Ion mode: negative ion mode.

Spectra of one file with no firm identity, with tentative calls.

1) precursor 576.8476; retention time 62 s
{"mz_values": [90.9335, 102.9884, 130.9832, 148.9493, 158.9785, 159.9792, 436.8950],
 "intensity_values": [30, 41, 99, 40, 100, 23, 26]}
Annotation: Reads as inorganic or metal-containing ion. Confidence 0.65.

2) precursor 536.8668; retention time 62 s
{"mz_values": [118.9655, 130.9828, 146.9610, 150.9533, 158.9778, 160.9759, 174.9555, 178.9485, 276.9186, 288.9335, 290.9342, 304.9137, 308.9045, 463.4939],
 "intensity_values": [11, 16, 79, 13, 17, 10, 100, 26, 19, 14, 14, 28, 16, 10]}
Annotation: Reads as inorganic or metal-containing ion. Confidence 0.80.

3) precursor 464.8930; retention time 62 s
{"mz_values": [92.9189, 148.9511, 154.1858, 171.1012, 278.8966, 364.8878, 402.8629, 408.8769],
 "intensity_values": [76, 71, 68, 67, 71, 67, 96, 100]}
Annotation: Reads as inorganic or metal-containing ion. Confidence 0.65.

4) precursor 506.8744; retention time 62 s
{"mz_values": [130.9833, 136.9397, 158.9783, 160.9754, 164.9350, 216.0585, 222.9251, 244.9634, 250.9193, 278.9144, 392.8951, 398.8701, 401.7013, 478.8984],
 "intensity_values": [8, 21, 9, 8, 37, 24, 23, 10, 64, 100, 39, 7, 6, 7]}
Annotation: Reads as inorganic or metal-containing ion. Confidence 0.65.

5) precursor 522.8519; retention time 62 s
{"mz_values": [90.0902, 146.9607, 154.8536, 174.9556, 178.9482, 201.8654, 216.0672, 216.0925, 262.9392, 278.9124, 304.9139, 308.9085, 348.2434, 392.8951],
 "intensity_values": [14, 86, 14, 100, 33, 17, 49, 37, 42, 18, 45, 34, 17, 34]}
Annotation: Reads as inorganic or metal-containing ion. Confidence 0.65.

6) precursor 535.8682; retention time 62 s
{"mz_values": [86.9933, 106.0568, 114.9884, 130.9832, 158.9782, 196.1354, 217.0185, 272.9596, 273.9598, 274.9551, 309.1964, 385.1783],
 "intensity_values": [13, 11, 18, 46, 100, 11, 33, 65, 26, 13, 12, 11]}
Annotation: Reads as inorganic or metal-containing ion. Confidence 0.80.

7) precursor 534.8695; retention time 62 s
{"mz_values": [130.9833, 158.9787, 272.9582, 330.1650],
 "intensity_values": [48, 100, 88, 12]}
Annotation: Reads as inorganic or metal-containing ion. Confidence 0.65.

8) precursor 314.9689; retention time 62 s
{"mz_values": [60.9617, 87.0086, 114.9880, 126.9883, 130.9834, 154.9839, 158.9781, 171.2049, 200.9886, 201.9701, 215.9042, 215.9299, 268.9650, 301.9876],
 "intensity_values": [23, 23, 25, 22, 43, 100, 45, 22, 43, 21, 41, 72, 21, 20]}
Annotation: Reads as inorganic or metal-containing ion. Confidence 0.65.

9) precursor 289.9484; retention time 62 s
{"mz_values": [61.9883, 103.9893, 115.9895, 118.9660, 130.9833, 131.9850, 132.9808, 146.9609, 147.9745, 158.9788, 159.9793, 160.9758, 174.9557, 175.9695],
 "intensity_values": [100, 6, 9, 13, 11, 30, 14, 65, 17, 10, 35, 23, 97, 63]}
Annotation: Reads as inorganic or metal-containing ion. Confidence 0.80.

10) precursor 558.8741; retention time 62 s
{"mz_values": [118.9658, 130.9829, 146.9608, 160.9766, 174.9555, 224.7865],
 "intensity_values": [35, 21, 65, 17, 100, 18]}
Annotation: Reads as inorganic or metal-containing ion. Confidence 0.65.

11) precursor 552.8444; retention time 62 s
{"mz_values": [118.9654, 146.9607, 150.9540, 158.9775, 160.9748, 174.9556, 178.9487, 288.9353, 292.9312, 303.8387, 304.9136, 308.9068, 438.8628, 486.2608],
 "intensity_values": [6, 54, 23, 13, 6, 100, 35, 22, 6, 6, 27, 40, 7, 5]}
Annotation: Reads as inorganic or metal-containing ion. Confidence 0.65.

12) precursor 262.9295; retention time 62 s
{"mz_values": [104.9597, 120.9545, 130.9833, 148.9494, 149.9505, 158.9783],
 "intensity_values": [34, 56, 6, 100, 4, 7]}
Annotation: Reads as inorganic or metal-containing ion. Confidence 0.80.

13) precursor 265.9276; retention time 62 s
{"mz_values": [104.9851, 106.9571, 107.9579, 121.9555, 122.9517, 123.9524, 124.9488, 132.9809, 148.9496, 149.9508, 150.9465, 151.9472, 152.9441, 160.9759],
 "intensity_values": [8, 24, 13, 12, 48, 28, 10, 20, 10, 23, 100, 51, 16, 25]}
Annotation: Reads as inorganic or metal-containing ion. Confidence 0.65.

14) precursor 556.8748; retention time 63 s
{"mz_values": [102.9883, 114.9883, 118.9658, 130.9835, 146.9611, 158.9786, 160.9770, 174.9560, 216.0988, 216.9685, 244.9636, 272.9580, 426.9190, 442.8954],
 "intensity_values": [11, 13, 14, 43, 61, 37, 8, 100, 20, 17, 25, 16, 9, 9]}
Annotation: Reads as inorganic or metal-containing ion. Confidence 0.65.

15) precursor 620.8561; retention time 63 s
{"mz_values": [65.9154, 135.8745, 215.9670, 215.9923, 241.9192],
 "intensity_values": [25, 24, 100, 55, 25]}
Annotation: Reads as inorganic or metal-containing ion. Confidence 0.65.

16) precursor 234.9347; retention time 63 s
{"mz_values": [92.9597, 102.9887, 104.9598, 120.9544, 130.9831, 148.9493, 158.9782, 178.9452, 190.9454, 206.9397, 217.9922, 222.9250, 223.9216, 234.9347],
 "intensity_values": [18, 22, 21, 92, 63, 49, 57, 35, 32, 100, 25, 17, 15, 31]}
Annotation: Reads as inorganic or metal-containing ion. Confidence 0.80.

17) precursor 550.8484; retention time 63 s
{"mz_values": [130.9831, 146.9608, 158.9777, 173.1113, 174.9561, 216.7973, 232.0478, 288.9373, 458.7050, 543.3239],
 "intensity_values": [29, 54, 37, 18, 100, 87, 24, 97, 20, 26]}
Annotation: Reads as inorganic or metal-containing ion. Confidence 0.65.

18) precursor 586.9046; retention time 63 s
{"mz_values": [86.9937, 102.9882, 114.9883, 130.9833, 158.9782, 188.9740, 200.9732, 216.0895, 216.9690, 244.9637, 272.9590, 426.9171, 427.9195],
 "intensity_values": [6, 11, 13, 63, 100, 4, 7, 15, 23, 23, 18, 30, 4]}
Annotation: Reads as inorganic or metal-containing ion. Confidence 0.80.

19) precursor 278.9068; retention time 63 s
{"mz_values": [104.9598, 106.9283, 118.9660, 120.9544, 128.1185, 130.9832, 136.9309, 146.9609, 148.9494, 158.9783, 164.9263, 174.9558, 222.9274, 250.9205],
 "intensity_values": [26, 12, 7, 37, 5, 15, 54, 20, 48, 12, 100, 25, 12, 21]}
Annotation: Reads as inorganic or metal-containing ion. Confidence 0.80.

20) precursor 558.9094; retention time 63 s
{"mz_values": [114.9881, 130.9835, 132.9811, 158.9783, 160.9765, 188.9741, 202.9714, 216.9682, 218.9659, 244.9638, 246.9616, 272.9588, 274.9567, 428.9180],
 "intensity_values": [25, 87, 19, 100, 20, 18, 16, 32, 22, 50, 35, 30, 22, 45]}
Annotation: Reads as inorganic or metal-containing ion. Confidence 0.65.

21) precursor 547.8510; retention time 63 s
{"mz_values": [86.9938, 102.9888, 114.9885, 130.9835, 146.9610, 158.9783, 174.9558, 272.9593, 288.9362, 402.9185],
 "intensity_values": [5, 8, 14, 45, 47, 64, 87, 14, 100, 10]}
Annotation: Reads as inorganic or metal-containing ion. Confidence 0.65.

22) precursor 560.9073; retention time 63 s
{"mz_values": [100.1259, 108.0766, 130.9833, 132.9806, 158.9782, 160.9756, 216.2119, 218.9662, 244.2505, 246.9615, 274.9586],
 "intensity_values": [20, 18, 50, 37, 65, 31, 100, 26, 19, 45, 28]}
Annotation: Reads as inorganic or metal-containing ion. Confidence 0.65.

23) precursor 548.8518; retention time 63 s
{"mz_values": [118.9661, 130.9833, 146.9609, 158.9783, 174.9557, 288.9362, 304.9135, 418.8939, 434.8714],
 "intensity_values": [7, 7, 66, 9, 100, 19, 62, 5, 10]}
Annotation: Reads as inorganic or metal-containing ion. Confidence 0.80.

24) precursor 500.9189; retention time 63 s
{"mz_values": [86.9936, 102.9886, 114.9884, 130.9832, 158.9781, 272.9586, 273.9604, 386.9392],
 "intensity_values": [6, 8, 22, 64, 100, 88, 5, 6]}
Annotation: Reads as inorganic or metal-containing ion. Confidence 0.80.

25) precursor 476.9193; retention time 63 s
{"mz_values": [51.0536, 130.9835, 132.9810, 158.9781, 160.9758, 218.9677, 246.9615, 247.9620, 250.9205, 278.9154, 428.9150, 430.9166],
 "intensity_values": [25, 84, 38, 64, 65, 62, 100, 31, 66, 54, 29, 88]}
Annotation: Reads as inorganic or metal-containing ion. Confidence 0.65.

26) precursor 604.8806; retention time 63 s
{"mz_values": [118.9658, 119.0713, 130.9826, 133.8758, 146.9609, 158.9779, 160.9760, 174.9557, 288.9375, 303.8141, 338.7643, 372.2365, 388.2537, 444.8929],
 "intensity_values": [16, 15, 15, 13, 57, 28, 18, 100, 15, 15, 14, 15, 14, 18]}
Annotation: Reads as inorganic or metal-containing ion. Confidence 0.65.

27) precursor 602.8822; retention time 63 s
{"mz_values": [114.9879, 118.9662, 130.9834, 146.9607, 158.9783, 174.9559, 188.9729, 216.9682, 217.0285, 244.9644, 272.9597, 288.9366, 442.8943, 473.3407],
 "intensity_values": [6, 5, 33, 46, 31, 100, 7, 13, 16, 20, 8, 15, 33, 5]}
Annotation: Reads as inorganic or metal-containing ion. Confidence 0.80.

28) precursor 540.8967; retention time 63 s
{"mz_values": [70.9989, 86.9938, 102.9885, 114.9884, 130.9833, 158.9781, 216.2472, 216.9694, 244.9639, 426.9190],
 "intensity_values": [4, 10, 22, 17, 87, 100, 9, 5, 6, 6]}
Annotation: Reads as inorganic or metal-containing ion. Confidence 0.65.

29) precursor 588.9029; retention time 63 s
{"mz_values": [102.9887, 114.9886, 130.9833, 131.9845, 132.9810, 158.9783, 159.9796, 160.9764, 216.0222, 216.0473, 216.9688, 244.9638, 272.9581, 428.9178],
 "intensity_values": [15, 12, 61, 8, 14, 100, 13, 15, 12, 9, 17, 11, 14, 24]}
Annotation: Reads as inorganic or metal-containing ion. Confidence 0.80.
